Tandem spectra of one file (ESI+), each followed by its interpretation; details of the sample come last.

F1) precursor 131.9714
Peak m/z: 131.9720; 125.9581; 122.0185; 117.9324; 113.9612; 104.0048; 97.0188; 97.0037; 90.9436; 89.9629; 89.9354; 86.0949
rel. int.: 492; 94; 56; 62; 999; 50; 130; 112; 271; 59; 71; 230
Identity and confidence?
Likely inorganic or metal-containing ion. Retention time: 895 s.

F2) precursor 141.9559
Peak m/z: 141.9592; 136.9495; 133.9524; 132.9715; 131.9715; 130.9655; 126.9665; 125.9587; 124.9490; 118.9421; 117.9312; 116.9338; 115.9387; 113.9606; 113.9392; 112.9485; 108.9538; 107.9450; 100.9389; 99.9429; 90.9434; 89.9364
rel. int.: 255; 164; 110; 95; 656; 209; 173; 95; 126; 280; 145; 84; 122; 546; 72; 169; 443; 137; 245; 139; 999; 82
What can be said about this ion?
Likely inorganic or metal-containing ion. Retention time: 896 s.

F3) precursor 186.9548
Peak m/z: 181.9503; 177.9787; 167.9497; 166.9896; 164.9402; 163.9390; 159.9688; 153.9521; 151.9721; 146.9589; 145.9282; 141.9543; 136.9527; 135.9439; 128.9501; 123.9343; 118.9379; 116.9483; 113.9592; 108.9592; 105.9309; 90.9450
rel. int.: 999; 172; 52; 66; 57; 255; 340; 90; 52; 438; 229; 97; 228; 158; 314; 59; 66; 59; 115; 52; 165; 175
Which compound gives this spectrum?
Likely inorganic or metal-containing ion. This scan alone may not settle the call. Retention time: 896 s.

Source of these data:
Organism or sample type: Citrus sinensis
Acquired on: maXis 4G
This injection: material: leaf; extract: ethanol (100%)
Data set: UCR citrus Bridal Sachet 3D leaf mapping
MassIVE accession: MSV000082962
